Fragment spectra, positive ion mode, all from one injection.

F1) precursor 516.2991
5-20%: 119.0906; 338.2480; 464.2614
20-50%: 147.1208 [C8H19S+]; 161.1353 [C9H21S+]; 175.1517 [C10H23S+]; 185.1313 [C14H17+]; 197.1339; 209.1360; 293.2311; 319.2485 [C17H35O5+]
above 50% of base peak: 126.0279; 159.1229; 199.1488 [C15H19+]; 208.0660; 213.1664 [C13H25S+]; 337.2527; 462.2565
Annotation: Tentatively Taurocholic acid, CC(CCC(=O)NCCS(=O)(=O)O)C1CCC2C3C(O)CC4CC(O)CCC4(C)C3CC(O)C12C or a related isomer (C26H45NO7S, [M+H]+). Likely class: Steroids and steroid derivatives. Elutes at 3.9 min.

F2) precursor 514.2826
5-20%: 209.1369; 211.1476 [C16H19+]; 227.1783 [C17H23+]; 229.1613 [C13H25OS+]; 241.1889; 335.2391; 338.2527
20-50%: 157.1051 [C9H17S+]; 159.1197 [C9H19S+]; 199.1526 [C12H23S+]; 213.1650; 227.1449 [C13H23OS+]; 319.2444; 463.2693
above 50% of base peak: 126.0273; 208.0671; 337.2504 [C24H33O+]; 462.2673
Annotation: Composition C26H44NO7S+; not identified further. Likely class: Steroids and steroid derivatives. A better scan would help confirm this. Elutes at 3.9 min.
Structure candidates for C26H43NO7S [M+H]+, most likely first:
- CC(CCC(=O)NCCS(=O)(=O)O)C1CCC2C3C(=CC(O)C12C)C1(C)CCC(O)CC1CC3O (0.24)
- CC(CCC(=O)NCCS(=O)(=O)O)C1CCC23C4C(CC(O)C12C)C1(C)CCC(O)CC1CC43O (0.05)
- none of these (0.71)

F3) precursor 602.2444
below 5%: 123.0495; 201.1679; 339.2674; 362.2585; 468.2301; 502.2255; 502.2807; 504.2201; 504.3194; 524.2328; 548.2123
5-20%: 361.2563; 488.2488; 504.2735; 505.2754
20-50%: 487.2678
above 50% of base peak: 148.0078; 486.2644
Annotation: Composition C26H45NNaO9S2+; not identified further. Much of the strong signal is not assigned to this ion. Elutes at 4.0 min.

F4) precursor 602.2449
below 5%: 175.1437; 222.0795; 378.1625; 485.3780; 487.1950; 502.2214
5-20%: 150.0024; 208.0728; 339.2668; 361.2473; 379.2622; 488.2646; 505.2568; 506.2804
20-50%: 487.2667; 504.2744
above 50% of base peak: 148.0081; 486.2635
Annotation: Composition C26H45NNaO9S2+; not identified further. A better scan would help confirm this. Elutes at 4.0 min.

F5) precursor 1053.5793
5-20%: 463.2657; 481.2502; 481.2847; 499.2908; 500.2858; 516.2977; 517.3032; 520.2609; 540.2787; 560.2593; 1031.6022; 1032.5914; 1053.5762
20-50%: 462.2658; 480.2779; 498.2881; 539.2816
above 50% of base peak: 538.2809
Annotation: Composition C52H90N2NaO14S2+; not identified further. Much of the strong signal is not assigned to this ion. Elutes at 4.3 min.

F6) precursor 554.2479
below 5%: 148.0040; 177.0459; 181.0802 [C5H13N2O5+]; 184.0827 [C5H14NO6+]; 215.1479; 337.2516 [C24H33O+]; 413.2209 [C27H29N2O2+]; 413.2710; 484.2511; 500.2133; 518.2189; 519.2313; 520.2793; 537.2390; 538.2349; 539.2251
5-20%: 536.2393 [C29H34N3O7+ loss of H2O]
above 50% of base peak: 554.2452 [precursor]
Annotation: Tentative composition C29H36N3O8+. A better scan would help confirm this. Elutes at 4.3 min.

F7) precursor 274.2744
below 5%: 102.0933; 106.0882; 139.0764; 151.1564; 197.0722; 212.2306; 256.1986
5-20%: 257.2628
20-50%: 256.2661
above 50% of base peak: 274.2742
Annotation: Composition C16H36NO2+; not identified further. A better scan would help confirm this. Elutes at 4.7 min.

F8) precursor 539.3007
below 5%: 126.0287; 163.1606; 211.1562; 460.2387; 506.3372
5-20%: 142.9443; 147.9689; 148.0029; 173.1357 [C10H21S+]; 395.2528; 461.3621; 484.2496; 485.2377; 502.2466
20-50%: 442.3394; 460.3517
above 50% of base peak: 441.3366 [C27H46NaO3+ loss of H2O4S]; 459.3434 [C27H48NaO4+ loss of SO3]
Annotation: Likely formula C27H48O7S ([M+Na]+, ion C27H48NaO7S+). Likely class: Steroids and steroid derivatives. Elutes at 5.4 min.

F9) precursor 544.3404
below 5%: 125.0040; 167.9813; 185.0815; 337.2692; 338.2793
5-20%: 146.9829 [C4H4O4P+]; 483.2445; 484.2564; 485.2007
above 50% of base peak: 184.0762 [C12H10NO+]
Annotation: Tentatively the lipid LPC 20:4 (C28H50NO7P, [M+H]+). Elutes at 5.7 min.

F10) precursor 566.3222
below 5%: 109.0914; 131.0871; 258.1151; 463.2121; 479.2142 [C23H37NaO7P+ loss of C5H13N]; 550.3471; 563.2969
5-20%: 117.0704 [C9H9+]; 125.0046; 146.9901; 185.0816; 461.1972; 481.2317 [C23H39NaO7P+ loss of C5H11N]; 508.2526; 509.2384
20-50%: 104.1159; 507.2423
above 50% of base peak: 184.0755 [C12H10NO+]
Annotation: Composition C28H50NNaO7P+; not identified further. Likely class: Glycerophospholipids. A better scan would help confirm this. Elutes at 5.8 min.

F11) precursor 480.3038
below 5%: 95.0949; 98.9914; 155.0133; 184.0713 [C5H15NO4P+]; 198.0576; 265.2512 [C18H33O+]; 341.2758; 423.2231
5-20%: 340.2911
20-50%: 308.2911
above 50% of base peak: 339.2892 [C21H39O3+]
Annotation: Tentative composition C23H47NO7P+. Likely class: Glycerophospholipids. Elutes at 6.0 min.

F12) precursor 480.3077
below 5%: 98.9928; 107.0908; 149.1377; 155.0140; 309.2994; 341.2939
5-20%: 121.1062; 184.0774; 265.2492; 308.2956 [C20H38NO+]
20-50%: 340.2923
above 50% of base peak: 339.2881 [C21H39O3+]
Annotation: Composition C23H47NO7P+; not identified further. Likely class: Glycerophospholipids. A better scan would help confirm this. Elutes at 6.0 min.

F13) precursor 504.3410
below 5%: 104.0913; 146.9505; 445.1633; 446.2074; 447.2715
5-20%: 146.9822 [C2H5NaO4P+]; 195.0042; 459.2361
20-50%: 104.1132; 446.2730
above 50% of base peak: 445.2683 [C21H43NaO6P+ loss of C3H9N]
Annotation: Tentative composition C24H52NNaO6P+. Likely class: Glycerophospholipids. Elutes at 6.0 min.

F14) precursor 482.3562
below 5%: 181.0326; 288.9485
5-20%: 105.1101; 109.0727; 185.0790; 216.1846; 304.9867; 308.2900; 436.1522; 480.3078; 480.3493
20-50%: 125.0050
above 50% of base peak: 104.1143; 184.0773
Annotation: Composition C24H53NO6P+; not identified further. A better scan would help confirm this. Elutes at 6.2 min.

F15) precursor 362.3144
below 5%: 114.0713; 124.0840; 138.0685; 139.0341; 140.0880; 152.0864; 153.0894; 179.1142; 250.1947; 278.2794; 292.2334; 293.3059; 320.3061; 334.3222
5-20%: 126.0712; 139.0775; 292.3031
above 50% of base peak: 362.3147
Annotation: Tentative composition C20H41N3NaO+. Another ion of the same compound would help confirm this. Elutes at 6.2 min.

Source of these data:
Source given for the study: animalia
Acquired on: maXis
Preparation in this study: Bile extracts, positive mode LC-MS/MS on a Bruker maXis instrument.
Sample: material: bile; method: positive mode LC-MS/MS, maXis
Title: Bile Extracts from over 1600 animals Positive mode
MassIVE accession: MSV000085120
